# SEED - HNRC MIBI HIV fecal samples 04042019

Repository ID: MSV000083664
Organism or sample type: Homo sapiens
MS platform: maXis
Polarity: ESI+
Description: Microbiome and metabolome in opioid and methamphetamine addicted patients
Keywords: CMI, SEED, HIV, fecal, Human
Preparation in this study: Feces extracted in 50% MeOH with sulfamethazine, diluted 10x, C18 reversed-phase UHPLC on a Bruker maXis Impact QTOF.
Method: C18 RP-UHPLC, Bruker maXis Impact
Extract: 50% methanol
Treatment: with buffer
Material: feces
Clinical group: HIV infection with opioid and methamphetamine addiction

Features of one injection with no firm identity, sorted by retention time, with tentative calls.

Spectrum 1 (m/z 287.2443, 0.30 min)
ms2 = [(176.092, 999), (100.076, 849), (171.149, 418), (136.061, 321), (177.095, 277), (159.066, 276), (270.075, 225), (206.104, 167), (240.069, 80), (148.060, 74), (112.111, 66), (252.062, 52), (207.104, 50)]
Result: Best ion formula, uncertain: C14H31N4O2+. A better scan would help confirm this. Some main peaks are unassigned, so the spectrum may be mixed.

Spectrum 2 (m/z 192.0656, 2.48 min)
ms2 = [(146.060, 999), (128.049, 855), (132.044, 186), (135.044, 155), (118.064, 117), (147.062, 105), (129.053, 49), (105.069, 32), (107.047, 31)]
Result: [M+H]+ of C10H9NO3, probably (2-oxo-2,3-dihydro-1H-indol-3-yl)acetic acid, O=C(O)CC1C(O)=Nc2ccccc21. Likely class: Indoles and derivatives. Confidence 0.88.
Possible structures for C10H9NO3 [M+H]+ (probability): (2-oxo-2,3-dihydro-1H-indol-3-yl)acetic acid, O=C(O)CC1C(O)=Nc2ccccc21 (88%) | other (12%)
Annotated peaks: 146.060 = C9H8NO+ (CH2O2 lost) | 135.044 = C8H7O2+ (C2H3NO lost) | 132.044 = C8H6NO+ (piece *C1C(O)=Nc2ccccc21) | 128.049 = C9H6N+ (CH2O2 + H2O lost)

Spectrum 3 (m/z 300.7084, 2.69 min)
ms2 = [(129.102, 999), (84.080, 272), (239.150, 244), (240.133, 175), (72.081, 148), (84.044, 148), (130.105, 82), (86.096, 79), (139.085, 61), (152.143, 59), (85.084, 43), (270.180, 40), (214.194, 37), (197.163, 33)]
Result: Small ions: 86.096 C5H12N+, 84.080 C5H10N+, 84.044 C4H6NO+, 72.081 C4H10N+. Formula: undetermined. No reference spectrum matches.

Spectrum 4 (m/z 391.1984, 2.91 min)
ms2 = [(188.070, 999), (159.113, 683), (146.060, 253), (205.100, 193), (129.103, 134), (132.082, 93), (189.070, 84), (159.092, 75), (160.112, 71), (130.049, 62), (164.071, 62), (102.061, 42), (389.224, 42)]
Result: [M+H]+ of C19H26N4O5; a weak lead is CC(C)C(NC(=O)C(N)CO)C(=O)NC(Cc1c[nH]c2ccccc12)C(=O)O or something close to it. Confidence 0.52.
Possible structures for C19H26N4O5 [M+H]+ (probability): CC(C)C(N)C(=O)NC(CO)C(=O)NC(Cc1c[nH]c2ccccc12)C(=O)O (21%) | CC(C)C(NC(=O)C(N)CO)C(=O)NC(Cc1c[nH]c2ccccc12)C(=O)O (3%) | other (76%)
Annotated peaks: 205.100 = C16H13+ | 189.070 = C15H9+ | 188.070 = C11H10NO2+ | 164.071 = C9H10NO2+ | 160.112 = C11H14N+ | 159.113 = C7H15N2O2+ | 159.092 = C10H11N2+ | 146.060 = C9H8NO+ | 130.049 = C5H8NO3+ | 129.103 = C6H13N2O+

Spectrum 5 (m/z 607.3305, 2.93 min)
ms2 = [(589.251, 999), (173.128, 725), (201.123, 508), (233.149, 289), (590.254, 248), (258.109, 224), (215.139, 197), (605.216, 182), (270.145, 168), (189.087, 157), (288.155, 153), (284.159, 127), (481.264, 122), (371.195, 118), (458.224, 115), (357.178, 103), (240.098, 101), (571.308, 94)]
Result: Ion C25H47N6O11+, likely [M+H]+ of C25H46N6O11; structure open. Confidence 0.97.
Annotated peaks: 571.308 = C25H43N6O9+ (2 H2O lost) | 458.224 = C19H32N5O8+ | 371.195 = C18H29NO7+• | 288.155 = C12H22N3O5+ | 284.159 = C13H22N3O4+ | 270.145 = C12H20N3O4+ | 258.109 = C10H16N3O5+ | 240.098 = C10H14N3O4+ | 215.139 = C10H19N2O3+ | 201.123 = C9H17N2O3+ | 173.128 = C8H17N2O2+

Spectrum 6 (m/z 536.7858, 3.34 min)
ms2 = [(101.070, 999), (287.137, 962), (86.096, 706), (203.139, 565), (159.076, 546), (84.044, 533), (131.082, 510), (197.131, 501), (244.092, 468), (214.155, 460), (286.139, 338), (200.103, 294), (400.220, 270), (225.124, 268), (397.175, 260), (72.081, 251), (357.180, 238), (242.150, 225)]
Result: Small ions: 159.076 C6H11N2O3+, 101.070 C4H9N2O+, 86.096 C5H12N+, 84.044 C4H6NO+, 72.081 C4H10N+. Formula: undetermined. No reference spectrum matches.

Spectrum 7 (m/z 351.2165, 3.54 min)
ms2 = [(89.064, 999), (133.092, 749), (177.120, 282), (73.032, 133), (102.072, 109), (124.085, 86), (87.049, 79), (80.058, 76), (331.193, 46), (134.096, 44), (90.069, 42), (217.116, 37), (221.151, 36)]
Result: Ion formula C20H31O5+; adduct and structure open. A better scan would help confirm this. Some main peaks are unassigned, so the spectrum may be mixed.

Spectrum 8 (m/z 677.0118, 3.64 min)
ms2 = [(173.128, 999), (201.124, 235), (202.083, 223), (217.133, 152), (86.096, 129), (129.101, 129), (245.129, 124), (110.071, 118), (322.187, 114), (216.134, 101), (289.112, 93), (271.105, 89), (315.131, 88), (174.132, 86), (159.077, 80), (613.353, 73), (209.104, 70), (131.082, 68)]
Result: Small ions: 110.071 C5H8N3+, 86.096 C5H12N+. Formula: undetermined. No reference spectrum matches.

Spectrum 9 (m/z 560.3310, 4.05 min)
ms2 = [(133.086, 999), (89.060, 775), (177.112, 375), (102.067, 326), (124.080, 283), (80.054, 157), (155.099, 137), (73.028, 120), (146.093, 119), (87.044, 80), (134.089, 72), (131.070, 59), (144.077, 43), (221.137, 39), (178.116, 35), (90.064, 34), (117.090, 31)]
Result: Small ions: 89.060 C4H9O2+, 87.044 C4H7O2+, 73.028 C3H5O2+. Formula: undetermined. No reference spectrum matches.

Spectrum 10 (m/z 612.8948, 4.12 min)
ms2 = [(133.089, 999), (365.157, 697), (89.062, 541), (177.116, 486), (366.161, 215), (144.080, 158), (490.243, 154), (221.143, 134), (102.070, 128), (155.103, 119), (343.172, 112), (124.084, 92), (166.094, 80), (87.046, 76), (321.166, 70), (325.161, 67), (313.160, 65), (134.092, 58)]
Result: Small ions: 144.080 C10H10N+. Formula: undetermined. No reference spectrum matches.

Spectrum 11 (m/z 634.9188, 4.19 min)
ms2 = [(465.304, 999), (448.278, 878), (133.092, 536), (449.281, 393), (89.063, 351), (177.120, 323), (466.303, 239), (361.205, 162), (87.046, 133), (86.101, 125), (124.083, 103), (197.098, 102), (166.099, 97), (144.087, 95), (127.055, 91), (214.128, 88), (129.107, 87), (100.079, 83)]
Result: Small ions: 127.055 C10H7+. Formula: undetermined. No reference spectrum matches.

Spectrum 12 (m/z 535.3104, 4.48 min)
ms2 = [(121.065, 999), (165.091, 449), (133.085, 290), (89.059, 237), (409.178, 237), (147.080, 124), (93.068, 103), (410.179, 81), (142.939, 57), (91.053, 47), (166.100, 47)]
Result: [M+H]+ of C26H46O11; best candidate, uncertain: OCCOCCOCCOCCOCCOCCOCCOCCOCCOCCOc1ccccc1. Likely class: Phenol ethers. Confidence 0.70.
Possible structures for C26H46O11 [M+H]+ (probability): OCCOCCOCCOCCOCCOCCOCCOCCOCCOCCOc1ccccc1 (70%) | other (30%)
Annotated peaks: 165.091 = C10H13O2+ | 147.080 = C10H11O+ | 121.065 = C8H9O+ | 91.053 = C7H7+ | 89.059 = C4H9O2+

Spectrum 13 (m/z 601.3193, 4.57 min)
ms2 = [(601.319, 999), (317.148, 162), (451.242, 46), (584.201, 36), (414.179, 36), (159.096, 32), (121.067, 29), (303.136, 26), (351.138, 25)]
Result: Ion formula C28H50NaO12+; adduct and structure open. This ion alone may not settle the call.

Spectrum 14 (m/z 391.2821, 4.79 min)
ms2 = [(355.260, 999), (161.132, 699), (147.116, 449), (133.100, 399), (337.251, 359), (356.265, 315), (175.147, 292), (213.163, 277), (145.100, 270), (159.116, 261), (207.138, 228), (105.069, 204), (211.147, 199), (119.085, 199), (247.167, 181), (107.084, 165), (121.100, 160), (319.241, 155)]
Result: Ion C24H39O4+, likely [M+H]+ of C24H38O4; structure open. Likely class: Steroids and steroid derivatives. Confidence 0.79.
Possible structures (probability): CC(CCC(=O)O)C1CCC2C3CC(=O)C4CC(O)CCC4(C)C3CCC12C as [M+H]+ (16%) | 3beta,7beta-Dihydroxychol-5-en-24-oic Acid, CC(CCC(=O)O)C1CCC2C3C(O)C=C4CC(O)CCC4(C)C3CCC12C as [M+H]+ (6%) | Muricholic acid, CC(CCC(=O)O)C1CCC2C3C(O)C(O)C4CC(O)CCC4(C)C3CCC12C as [M+H-H2O]+ (4%) | 12alpha-hydroxy-3-oxo-5beta-cholan-24-oate, CC(CCC(=O)O)C1CCC2C3CCC4CC(=O)CCC4(C)C3CC(O)C12C as [M+H]+ (4%) | other (70%)
Annotated peaks: 337.251 = C24H33O+ (3 H2O lost) | 319.241 = C24H31+ (H8O4 lost) | 213.163 = C16H21+ | 211.147 = C16H19+ | 207.138 = C13H19O2+ | 161.132 = C12H17+ | 147.116 = C11H15+ | 145.100 = C11H13+ | 121.100 = C9H13+ | 119.085 = C9H11+ | 105.069 = C8H9+

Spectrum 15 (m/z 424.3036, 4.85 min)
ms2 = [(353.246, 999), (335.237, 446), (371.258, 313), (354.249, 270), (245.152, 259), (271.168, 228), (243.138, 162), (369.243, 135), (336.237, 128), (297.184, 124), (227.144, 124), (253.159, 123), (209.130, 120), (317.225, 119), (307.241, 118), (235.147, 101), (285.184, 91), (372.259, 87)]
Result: [M+NH4]+ of C24H38O5; best candidate, uncertain: 7-Ketodeoxycholic acid, CC(CCC(=O)O)C1CCC2C3C(=O)CC4CC(O)CCC4(C)C3CC(O)C12C.

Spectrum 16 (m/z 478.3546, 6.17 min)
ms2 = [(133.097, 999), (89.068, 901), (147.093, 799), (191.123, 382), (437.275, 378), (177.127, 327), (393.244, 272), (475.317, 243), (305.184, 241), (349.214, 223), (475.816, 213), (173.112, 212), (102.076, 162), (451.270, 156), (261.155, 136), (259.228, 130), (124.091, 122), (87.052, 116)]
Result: Formula: undetermined. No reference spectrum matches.

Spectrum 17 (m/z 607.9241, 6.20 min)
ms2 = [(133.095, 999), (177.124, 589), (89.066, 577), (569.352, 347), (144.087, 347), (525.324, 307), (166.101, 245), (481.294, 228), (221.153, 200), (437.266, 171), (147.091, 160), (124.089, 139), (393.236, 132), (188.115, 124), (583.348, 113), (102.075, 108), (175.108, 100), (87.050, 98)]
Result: Small ions: 147.091 C9H11N2+. Formula: undetermined. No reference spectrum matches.

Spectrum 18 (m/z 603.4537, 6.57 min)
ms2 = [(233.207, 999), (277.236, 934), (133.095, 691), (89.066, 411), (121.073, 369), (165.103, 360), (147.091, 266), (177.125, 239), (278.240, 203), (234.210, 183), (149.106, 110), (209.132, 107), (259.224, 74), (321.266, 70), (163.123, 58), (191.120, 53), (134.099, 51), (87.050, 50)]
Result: Small ions: 149.106 C9H13N2+, 147.091 C9H11N2+. Formula: undetermined. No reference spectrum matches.

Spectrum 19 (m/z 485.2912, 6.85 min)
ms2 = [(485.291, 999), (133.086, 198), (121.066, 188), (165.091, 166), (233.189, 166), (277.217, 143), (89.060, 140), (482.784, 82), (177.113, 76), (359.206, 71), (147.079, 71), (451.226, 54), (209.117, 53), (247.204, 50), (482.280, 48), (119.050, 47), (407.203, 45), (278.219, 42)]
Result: Small ions: 89.060 C4H9O2+. Formula: undetermined. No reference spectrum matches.

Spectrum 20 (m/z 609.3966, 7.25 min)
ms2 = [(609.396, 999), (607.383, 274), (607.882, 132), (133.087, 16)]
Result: Best ion formula, uncertain: C32H58NaO9+. This ion alone may not settle the call.

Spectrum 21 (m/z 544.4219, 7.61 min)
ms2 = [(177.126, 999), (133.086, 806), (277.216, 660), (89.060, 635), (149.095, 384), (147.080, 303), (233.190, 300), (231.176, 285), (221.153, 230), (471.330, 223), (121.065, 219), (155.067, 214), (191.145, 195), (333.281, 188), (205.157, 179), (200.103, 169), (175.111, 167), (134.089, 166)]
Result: Ion C30H58NO7+, likely [M+NH4]+ of C30H54O7; structure open. Confidence 0.92.
Possible structures for C30H54O7 [M+NH4]+ (probability): CC(C)(C)c1cc(C(C)(C)C)c(OCCOCCOCCOCCOCCOCCO)c(C(C)(C)C)c1 (in silico) (7%) | CC(C)(C)CC(C)(C)c1ccc(OCCOCCOCCOCCOCCOCCO)c(C(C)(C)C)c1 (in silico) (4%) | other (89%)
Annotated peaks: 471.330 = C26H47O7+ (C4H11N lost) | 277.216 = C18H29O2+ | 233.190 = C16H25O+ | 221.153 = C14H21O2+ | 205.157 = C14H21O+ | 175.111 = C12H15O+ | 149.095 = C10H13O+ | 147.080 = C10H11O+ | 121.065 = C8H9O+

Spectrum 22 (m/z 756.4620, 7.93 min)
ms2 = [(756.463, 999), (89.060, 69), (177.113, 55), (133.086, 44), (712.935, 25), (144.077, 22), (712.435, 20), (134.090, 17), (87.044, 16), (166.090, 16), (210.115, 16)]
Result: Small ions: 89.060 C4H9O2+, 87.044 C4H7O2+. Formula: undetermined. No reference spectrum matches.

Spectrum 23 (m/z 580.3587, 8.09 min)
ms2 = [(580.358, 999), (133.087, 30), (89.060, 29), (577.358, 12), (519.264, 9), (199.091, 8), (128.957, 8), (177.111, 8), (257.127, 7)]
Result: Small ions: 89.060 C4H9O2+. Formula: undetermined. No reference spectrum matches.

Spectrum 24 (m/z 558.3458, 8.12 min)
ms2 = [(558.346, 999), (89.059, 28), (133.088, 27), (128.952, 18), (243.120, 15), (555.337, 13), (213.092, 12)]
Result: Best ion formula, uncertain: C29H52NO7S+. Confidence 0.50.
Annotated peaks: 558.346 = C29H52NO7S+ precursor | 243.120 = C16H19S+

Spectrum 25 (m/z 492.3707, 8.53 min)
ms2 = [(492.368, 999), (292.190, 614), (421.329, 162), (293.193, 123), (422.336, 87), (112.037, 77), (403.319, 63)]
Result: Candidate ion formulas, none certain: C29H50NO5+, score 0.10. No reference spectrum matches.
